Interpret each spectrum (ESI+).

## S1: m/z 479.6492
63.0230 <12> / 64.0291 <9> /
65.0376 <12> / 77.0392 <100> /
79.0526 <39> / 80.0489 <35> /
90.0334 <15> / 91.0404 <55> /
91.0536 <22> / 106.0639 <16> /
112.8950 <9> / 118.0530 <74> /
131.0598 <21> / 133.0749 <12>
Small ions: 90.0334 C6H4N+, 63.0230 C5H3+. Retention 1.9 min.

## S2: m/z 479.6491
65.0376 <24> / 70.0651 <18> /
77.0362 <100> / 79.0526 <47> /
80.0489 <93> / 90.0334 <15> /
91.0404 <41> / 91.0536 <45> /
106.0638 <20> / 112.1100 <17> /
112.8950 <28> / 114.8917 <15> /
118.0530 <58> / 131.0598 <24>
Small ions: 90.0334 C6H4N+, 70.0651 C4H8N+. Retention 2.0 min.

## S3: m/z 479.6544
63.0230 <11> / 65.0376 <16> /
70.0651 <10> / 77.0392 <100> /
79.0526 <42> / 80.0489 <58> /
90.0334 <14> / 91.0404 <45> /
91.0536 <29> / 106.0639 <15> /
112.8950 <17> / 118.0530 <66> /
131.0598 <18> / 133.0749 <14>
Small ions: 90.0334 C6H4N+, 70.0651 C4H8N+, 63.0230 C5H3+. Retention 1.9 min.

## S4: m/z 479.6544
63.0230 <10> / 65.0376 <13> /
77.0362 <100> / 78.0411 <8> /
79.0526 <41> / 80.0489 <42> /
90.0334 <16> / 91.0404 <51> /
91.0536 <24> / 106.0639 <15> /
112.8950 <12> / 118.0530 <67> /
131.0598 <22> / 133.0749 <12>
Small ions: 90.0334 C6H4N+, 63.0230 C5H3+. Retention 1.9 min.

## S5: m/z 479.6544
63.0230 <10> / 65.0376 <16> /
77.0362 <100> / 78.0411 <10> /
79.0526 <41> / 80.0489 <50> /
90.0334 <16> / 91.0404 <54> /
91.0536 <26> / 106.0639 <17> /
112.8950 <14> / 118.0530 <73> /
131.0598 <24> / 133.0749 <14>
Small ions: 90.0334 C6H4N+, 63.0230 C5H3+. Retention 1.9 min.

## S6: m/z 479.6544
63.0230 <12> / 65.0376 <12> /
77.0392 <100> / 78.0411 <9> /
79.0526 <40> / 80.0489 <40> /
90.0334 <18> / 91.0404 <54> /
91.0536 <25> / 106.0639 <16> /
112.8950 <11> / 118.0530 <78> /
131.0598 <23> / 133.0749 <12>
Small ions: 90.0334 C6H4N+, 63.0230 C5H3+. Retention 1.9 min.

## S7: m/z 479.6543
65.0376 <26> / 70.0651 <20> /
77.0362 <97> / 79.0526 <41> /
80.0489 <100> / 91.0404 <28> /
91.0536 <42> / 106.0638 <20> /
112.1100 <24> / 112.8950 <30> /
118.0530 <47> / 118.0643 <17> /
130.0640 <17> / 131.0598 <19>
Small ions: 70.0651 C4H8N+. Retention 2.0 min.

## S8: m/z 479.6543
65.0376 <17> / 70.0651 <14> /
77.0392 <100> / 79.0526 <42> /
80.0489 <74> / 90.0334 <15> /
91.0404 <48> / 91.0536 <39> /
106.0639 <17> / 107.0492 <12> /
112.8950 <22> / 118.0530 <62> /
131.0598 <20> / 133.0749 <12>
Small ions: 107.0492 C7H7O+, 90.0334 C6H4N+, 70.0651 C4H8N+. Retention 2.0 min.

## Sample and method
Study organism: Water
Study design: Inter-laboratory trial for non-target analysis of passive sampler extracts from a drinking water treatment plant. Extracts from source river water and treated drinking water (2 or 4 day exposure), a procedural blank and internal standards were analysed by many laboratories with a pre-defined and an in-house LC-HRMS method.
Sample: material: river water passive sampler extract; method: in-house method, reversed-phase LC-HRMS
Tags: Network
